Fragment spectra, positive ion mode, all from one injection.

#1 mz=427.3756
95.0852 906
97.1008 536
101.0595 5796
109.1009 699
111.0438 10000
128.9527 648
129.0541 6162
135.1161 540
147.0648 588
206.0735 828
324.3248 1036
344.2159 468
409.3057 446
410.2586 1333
C26H51O4+; most likely C26H50O4 as [M+H]+. No structure assigned. (p = 0.96). Retention time: 28.9 min.
Peaks:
147.0648: C6H11O4+
135.1161: C10H15+
129.0541: C6H9O3+
111.0438: C6H7O2+
109.1009: C8H13+
101.0595: C5H9O2+
97.1008: C7H13+
95.0852: C7H11+
Possible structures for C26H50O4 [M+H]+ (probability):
bis(8-methylnonyl) hexanedioate, CC(C)CCCCCCCOC(=O)CCCCC(=O)OCCCCCCCC(C)C: 0.21
didecyl hexanedioate, CCCCCCCCCCOC(=O)CCCCC(=O)OCCCCCCCCCC: 0.08
bis(5-methyl-2-propan-2-ylhexyl) hexanedioate, CC(C)CCC(COC(=O)CCCCC(=O)OCC(CCC(C)C)C(C)C)C(C)C: 0.03
other: 0.68

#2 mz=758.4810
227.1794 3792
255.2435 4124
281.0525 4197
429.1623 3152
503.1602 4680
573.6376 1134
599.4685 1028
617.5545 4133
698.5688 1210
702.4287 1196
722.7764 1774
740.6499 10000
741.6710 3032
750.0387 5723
Tentative composition C44H64N5O6+. This ion alone may not settle the call. Some main peaks are unassigned, so the spectrum may be mixed. Retention time: 29.3 min.

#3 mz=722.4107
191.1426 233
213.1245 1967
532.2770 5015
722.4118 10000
Tentatively Antioxidant TH-1790, Cc1cc(C(C)(C)C)c(O)c(C)c1Cn1c(=O)n(Cc2c(C)cc(C(C)(C)C)c(O)c2C)c(=O)n(Cc2c(C)cc(C(C)(C)C)c(O)c2C)c1=O (C42H57N3O6, [M+Na]+). Class: Benzene and substituted derivatives. (p = 0.57). Retention time: 29.3 min.
Peaks:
722.4118: precursor
213.1245: C13H18NaO+
191.1426: C13H19O+
Possible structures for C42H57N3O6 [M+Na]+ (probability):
Antioxidant TH-1790, Cc1cc(C(C)(C)C)c(O)c(C)c1Cn1c(=O)n(Cc2c(C)cc(C(C)(C)C)c(O)c2C)c(=O)n(Cc2c(C)cc(C(C)(C)C)c(O)c2C)c1=O: 0.57
CCc1cc(Cn2c(=O)n(Cc3cc(CC)c(O)c(C(C)(C)C)c3)c(=O)n(Cc3cc(CC)c(O)c(C(C)(C)C)c3)c2=O)cc(C(C)(C)C)c1O: 0.04
CC(C)c1cc(Cn2c(=O)n(Cc3cc(C(C)C)c(O)c(C(C)C)c3)c(=O)n(Cc3cc(C(C)C)c(O)c(C(C)C)c3)c2=O)cc(C(C)C)c1O: 0.04
other: 0.35

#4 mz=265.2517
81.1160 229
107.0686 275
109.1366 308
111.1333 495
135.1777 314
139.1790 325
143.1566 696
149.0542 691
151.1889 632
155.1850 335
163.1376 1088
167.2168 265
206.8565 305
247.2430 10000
Composition C18H33O+; not identified further. A better scan would help confirm this. Retention time: 28.5 min.

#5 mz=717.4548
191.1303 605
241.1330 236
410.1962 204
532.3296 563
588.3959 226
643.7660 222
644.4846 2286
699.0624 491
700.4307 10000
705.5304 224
Likely Antioxidant TH-1790, Cc1cc(C(C)(C)C)c(O)c(C)c1Cn1c(=O)n(Cc2c(C)cc(C(C)(C)C)c(O)c2C)c(=O)n(Cc2c(C)cc(C(C)(C)C)c(O)c2C)c1=O (C42H57N3O6, [M+NH4]+). A better scan would help confirm this. (p = 0.76). Retention time: 29.2 min.
Peaks:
700.4307: C42H58N3O6+ loss of NH3
Possible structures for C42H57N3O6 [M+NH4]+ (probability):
Antioxidant TH-1790, Cc1cc(C(C)(C)C)c(O)c(C)c1Cn1c(=O)n(Cc2c(C)cc(C(C)(C)C)c(O)c2C)c(=O)n(Cc2c(C)cc(C(C)(C)C)c(O)c2C)c1=O: 0.76
other: 0.24

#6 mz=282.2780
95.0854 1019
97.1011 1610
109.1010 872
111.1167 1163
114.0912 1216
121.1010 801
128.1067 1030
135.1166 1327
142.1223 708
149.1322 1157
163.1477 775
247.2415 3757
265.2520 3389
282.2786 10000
Tentatively the lipid FA 18:1 amide (C18H35NO, [M+H]+). (p = 0.53). Retention time: 26.1 min.
Peaks:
282.2786: precursor
265.2520: C18H33O+ loss of NH3
247.2415: C18H31+ loss of H2O + NH3
149.1322: C11H17+ loss of C7H19NO
142.1223: C8H16NO+ loss of C10H20
135.1166: C10H15+ loss of C8H21NO
128.1067: C7H14NO+ loss of C11H22
121.1010: C9H13+ loss of C9H23NO
114.0912: C6H12NO+ loss of C12H24
111.1167: C8H15+ loss of C10H21NO
109.1010: C8H13+ loss of C10H23NO
97.1011: C7H13+ loss of C11H23NO
95.0854: C7H11+ loss of C11H25NO

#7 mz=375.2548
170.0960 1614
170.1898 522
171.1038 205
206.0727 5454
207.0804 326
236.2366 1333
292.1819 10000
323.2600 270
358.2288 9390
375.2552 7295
Precursor loses NH3 to 358.2288. Low-mass fragments fit 170.1898 C11H24N+, 170.0960 C12H12N+. Tentative formulas, best first: C23H36ClN2+ 0.42. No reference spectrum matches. Retention time: 27.0 min.

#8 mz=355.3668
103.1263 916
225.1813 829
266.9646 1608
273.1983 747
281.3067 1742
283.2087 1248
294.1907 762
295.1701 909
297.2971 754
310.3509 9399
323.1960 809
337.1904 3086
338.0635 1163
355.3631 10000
Likely siloxane background ion. A better scan would help confirm this. (p = 0.93). Retention time: 29.4 min.

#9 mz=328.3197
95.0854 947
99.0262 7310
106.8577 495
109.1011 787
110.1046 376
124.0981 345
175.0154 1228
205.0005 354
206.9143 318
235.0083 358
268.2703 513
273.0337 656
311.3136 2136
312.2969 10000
Tentative composition C20H42NO2+. Some main peaks are unassigned, so the spectrum may be mixed. Retention time: 27.5 min.

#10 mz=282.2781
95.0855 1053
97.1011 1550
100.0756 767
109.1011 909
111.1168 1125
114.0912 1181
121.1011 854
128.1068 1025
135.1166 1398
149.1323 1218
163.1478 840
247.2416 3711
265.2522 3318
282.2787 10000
Tentatively the lipid FA 18:1 amide (C18H35NO, [M+H]+). (p = 0.50). Retention time: 28.1 min.
Peaks:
282.2787: precursor
265.2522: C18H33O+ loss of NH3
247.2416: C18H31+ loss of H2O + NH3
149.1323: C11H17+ loss of C7H19NO
135.1166: C10H15+ loss of C8H21NO
128.1068: C7H14NO+ loss of C11H22
121.1011: C9H13+ loss of C9H23NO
114.0912: C6H12NO+ loss of C12H24
111.1168: C8H15+ loss of C10H21NO
109.1011: C8H13+ loss of C10H23NO
100.0756: C5H10NO+ loss of C13H26
97.1011: C7H13+ loss of C11H23NO
95.0855: C7H11+ loss of C11H25NO

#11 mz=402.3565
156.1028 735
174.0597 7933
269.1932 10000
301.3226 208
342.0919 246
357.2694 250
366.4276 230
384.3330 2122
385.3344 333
Composition C23H48NO4+; not identified further. A better scan would help confirm this. Some main peaks are unassigned, so the spectrum may be mixed. Retention time: 26.3 min.

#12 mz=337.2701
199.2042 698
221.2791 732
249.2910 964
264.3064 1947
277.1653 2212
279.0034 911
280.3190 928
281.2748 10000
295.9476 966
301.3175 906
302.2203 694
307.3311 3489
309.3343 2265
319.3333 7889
Tentative composition C19H38NaO3+. This ion alone may not settle the call. Retention time: 28.1 min.

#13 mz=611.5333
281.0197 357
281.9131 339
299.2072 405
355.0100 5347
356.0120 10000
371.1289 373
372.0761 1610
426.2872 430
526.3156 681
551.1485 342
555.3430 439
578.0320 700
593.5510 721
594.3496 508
Likely siloxane background ion. A better scan would help confirm this. (p = 0.93). Retention time: 27.8 min.

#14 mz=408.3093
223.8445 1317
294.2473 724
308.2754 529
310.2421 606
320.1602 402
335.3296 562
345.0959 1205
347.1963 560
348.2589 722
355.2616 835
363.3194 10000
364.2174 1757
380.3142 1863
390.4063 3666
Tentative composition C24H42NO4+. Retention time: 26.1 min.

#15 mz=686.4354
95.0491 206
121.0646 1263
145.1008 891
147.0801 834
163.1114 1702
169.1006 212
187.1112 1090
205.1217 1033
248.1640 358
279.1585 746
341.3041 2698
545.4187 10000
Precursor loses C2H8NO4P to 545.4187. Low-mass fragments fit 163.1114 C11H15O+, 145.1008 C11H13+, 121.0646 C8H9O+. Tentative formulas, best first: C36H65NO9P+ 0.49. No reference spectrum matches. Retention time: 28.7 min.

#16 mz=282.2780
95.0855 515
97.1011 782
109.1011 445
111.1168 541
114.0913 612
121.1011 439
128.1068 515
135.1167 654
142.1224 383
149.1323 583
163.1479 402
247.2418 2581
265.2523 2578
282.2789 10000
Tentatively the lipid FA 18:1 amide (C18H35NO, [M+H]+). (p = 0.50). Retention time: 29.2 min.
Peaks:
282.2789: precursor
265.2523: C18H33O+ loss of NH3
247.2418: C18H31+ loss of H2O + NH3
149.1323: C11H17+ loss of C7H19NO
142.1224: C8H16NO+ loss of C10H20
135.1167: C10H15+ loss of C8H21NO
128.1068: C7H14NO+ loss of C11H22
121.1011: C9H13+ loss of C9H23NO
114.0913: C6H12NO+ loss of C12H24
111.1168: C8H15+ loss of C10H21NO
109.1011: C8H13+ loss of C10H23NO
97.1011: C7H13+ loss of C11H23NO
95.0855: C7H11+ loss of C11H25NO

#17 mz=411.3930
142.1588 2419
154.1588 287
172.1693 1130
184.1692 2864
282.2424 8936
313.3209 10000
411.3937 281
C25H51N2O2+; most likely C25H50N2O2 as [M+H]+. No structure assigned. Class: Fatty Acyls. (p = 0.72). Retention time: 26.4 min.
Peaks:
411.3937: precursor
313.3209: C19H41N2O+ loss of C6H10O
282.2424: C17H32NO2+ loss of C8H19N
184.1692: C11H22NO+
172.1693: C10H22NO+
142.1588: C9H20N+

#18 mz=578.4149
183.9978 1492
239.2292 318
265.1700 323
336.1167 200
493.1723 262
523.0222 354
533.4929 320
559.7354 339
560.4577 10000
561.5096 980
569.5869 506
Composition C30H61NO7P+; not identified further. A better scan would help confirm this. Some main peaks are unassigned, so the spectrum may be mixed. Retention time: 28.4 min.

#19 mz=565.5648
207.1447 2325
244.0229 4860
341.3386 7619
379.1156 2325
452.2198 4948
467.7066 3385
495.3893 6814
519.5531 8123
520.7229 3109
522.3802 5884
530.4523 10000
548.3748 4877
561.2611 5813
Composition C36H73N2O2+; not identified further. A better scan would help confirm this. Retention time: 28.6 min.

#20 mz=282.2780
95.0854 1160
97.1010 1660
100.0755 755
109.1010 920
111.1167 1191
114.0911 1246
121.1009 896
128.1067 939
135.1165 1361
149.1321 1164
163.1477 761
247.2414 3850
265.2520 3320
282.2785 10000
Tentatively the lipid FA 18:1 amide (C18H35NO, [M+H]+). (p = 0.53). Retention time: 27.1 min.
Peaks:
282.2785: precursor
265.2520: C18H33O+ loss of NH3
247.2414: C18H31+ loss of H2O + NH3
149.1321: C11H17+ loss of C7H19NO
135.1165: C10H15+ loss of C8H21NO
128.1067: C7H14NO+ loss of C11H22
121.1009: C9H13+ loss of C9H23NO
114.0911: C6H12NO+ loss of C12H24
111.1167: C8H15+ loss of C10H21NO
109.1010: C8H13+ loss of C10H23NO
100.0755: C5H10NO+ loss of C13H26
97.1010: C7H13+ loss of C11H23NO
95.0854: C7H11+ loss of C11H25NO

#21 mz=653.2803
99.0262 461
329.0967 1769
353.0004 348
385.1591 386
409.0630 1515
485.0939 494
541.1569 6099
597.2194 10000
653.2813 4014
Precursor loses C4H8 to 597.2194. Tentative formulas, best first: C36H42N2NaO8+ 0.10. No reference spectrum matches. Retention time: 27.3 min.

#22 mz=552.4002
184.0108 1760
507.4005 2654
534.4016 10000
Composition C28H59NO7P+; not identified further. A better scan would help confirm this. Some main peaks are unassigned, so the spectrum may be mixed. Retention time: 28.0 min.

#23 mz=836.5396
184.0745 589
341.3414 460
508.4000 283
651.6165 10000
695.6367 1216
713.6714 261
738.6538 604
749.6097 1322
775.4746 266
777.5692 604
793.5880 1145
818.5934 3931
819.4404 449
Tentative composition C46H79NO10P+. Some main peaks are unassigned, so the spectrum may be mixed. Retention time: 29.0 min.

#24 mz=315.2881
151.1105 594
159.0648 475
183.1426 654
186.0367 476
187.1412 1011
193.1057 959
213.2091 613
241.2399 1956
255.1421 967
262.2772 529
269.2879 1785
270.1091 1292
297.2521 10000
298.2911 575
Tentative composition C19H39O3+. A better scan would help confirm this. Some main peaks are unassigned, so the spectrum may be mixed. Retention time: 28.2 min.

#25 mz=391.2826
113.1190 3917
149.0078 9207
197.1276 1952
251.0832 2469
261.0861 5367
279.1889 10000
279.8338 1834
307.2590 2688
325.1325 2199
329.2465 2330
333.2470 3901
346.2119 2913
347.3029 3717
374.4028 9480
Tentative composition C24H39O4+. Retention time: 26.5 min.

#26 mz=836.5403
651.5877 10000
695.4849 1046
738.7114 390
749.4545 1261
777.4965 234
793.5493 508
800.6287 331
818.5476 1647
Composition C46H79NO10P+; not identified further. A better scan would help confirm this. Retention time: 26.9 min.

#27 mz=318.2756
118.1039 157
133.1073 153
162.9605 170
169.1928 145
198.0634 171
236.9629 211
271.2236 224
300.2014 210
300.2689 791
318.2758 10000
Tentative composition C19H37NNaO+. A better scan would help confirm this. Retention time: 26.8 min.

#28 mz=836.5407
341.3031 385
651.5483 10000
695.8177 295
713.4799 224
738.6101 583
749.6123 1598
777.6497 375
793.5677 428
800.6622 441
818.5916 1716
Tentative composition C46H79NO10P+. Class: Glycerophospholipids. A better scan would help confirm this. (p = 0.73). Retention time: 27.9 min.
Peaks:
651.5483: C40H76O4P+ loss of C6H3NO6

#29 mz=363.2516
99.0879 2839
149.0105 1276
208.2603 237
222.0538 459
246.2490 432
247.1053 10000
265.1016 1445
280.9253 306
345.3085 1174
Composition C22H35O4+; not identified further. A better scan would help confirm this. Some main peaks are unassigned, so the spectrum may be mixed. Retention time: 26.2 min.

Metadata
Source: Mus musculus
Instrument: LTQ Orbitrap Velos
Preparation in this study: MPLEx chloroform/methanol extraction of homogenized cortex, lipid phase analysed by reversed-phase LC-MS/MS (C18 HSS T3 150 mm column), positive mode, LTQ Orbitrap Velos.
Sample: time: 4 days; method: LC-MS/MS lipidomics, positive mode, C18 150 mm; treatment: mock (PBS); extract: MPLEx chloroform/methanol, lipid phase; strain: C57BL/6J; material: brain cortex
Dataset: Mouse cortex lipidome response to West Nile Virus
